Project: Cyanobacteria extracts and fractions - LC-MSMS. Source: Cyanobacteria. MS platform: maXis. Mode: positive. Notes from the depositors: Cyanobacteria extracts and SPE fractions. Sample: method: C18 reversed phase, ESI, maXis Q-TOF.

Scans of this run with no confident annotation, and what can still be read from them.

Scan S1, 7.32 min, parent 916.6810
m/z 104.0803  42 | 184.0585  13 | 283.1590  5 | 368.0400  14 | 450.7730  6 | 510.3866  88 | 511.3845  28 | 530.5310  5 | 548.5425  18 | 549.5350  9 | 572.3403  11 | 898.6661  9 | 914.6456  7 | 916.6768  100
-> Mass differences fit H2O to 898.6661. Small ions: 104.0803 C3H10N3O+. No formula scored well. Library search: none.

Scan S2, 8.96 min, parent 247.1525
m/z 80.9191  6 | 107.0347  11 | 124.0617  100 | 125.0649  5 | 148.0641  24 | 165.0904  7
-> No formula scored well. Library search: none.

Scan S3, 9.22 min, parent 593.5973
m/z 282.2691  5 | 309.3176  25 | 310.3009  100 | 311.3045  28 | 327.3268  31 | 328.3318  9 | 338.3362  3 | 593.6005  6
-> Candidate ion formulas, none certain: C38H77N2O2+, score 0.69. The first would be C38H76N2O2 as [M+H]+. If C38H77N2O2+: main product ions: 327.3268 C21H43O2+, 309.3176 C21H41O+. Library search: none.

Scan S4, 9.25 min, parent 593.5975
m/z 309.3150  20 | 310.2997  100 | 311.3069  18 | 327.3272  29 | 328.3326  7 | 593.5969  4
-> Candidate ion formulas, none certain: C38H77N2O2+, score 0.75. The first would be C38H76N2O2 as [M+H]+. If C38H77N2O2+: fragments: 327.3272 C21H43O2+, 311.3069 C19H39N2O+, 309.3150 C21H41O+. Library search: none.

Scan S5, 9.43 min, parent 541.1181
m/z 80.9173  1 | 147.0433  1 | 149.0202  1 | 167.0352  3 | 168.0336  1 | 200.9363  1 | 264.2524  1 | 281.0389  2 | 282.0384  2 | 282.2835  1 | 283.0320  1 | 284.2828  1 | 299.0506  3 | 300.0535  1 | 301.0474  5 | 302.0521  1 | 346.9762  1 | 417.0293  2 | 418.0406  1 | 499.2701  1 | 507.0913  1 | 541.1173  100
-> Candidate ion formulas, none certain: C17H26N4O14P+, score 0.11. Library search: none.

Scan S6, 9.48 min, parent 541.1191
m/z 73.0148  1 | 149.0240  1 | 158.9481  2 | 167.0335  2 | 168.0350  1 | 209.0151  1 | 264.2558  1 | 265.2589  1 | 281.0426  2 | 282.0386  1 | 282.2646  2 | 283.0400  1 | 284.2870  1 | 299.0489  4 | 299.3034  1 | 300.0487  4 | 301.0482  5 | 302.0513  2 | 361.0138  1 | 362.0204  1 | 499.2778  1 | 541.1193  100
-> Candidate ion formulas, none certain: C17H26N4O14P+, score 0.17. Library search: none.

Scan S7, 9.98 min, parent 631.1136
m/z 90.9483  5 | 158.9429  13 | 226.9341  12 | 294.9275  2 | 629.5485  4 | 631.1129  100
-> Likely inorganic or metal-containing ion. (p = 0.80)

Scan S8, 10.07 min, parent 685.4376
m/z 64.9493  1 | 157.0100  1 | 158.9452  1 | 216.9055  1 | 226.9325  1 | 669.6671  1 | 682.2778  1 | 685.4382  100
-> Ion formula C42H63NaO4P+; adduct and structure open. This ion alone may not settle the call.

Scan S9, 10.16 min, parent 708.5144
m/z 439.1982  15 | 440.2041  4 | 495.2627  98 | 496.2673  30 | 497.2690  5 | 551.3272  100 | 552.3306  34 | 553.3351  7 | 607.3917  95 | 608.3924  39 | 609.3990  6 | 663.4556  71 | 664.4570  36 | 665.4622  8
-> Mass differences fit C2H7N to 663.4556. Candidate ion formulas, none certain: C37H75NO9P+, score 0.09. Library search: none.

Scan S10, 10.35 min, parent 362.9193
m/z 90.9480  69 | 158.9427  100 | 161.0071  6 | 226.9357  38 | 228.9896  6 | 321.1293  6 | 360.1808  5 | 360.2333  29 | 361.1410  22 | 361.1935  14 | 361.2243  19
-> Likely inorganic or metal-containing ion. (p = 0.80)

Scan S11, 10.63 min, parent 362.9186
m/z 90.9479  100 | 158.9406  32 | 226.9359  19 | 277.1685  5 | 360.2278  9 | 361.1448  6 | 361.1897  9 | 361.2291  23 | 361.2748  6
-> Likely inorganic or metal-containing ion. (p = 0.80)

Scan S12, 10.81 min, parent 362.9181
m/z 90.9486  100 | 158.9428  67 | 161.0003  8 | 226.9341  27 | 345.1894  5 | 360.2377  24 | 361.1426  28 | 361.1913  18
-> Likely inorganic or metal-containing ion. (p = 0.80)

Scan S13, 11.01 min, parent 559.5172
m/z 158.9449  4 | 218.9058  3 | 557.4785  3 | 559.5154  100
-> Likely inorganic or metal-containing ion. This scan alone may not settle the call. (p = 0.78)

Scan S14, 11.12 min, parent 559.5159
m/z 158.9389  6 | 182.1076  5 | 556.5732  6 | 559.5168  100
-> Likely inorganic or metal-containing ion. This scan alone may not settle the call. (p = 0.78)

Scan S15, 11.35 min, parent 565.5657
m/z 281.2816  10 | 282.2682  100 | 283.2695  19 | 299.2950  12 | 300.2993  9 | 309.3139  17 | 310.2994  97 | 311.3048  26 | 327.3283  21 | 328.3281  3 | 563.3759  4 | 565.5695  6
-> Candidate ion formulas, none certain: C36H73N2O2+, score 0.22. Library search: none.
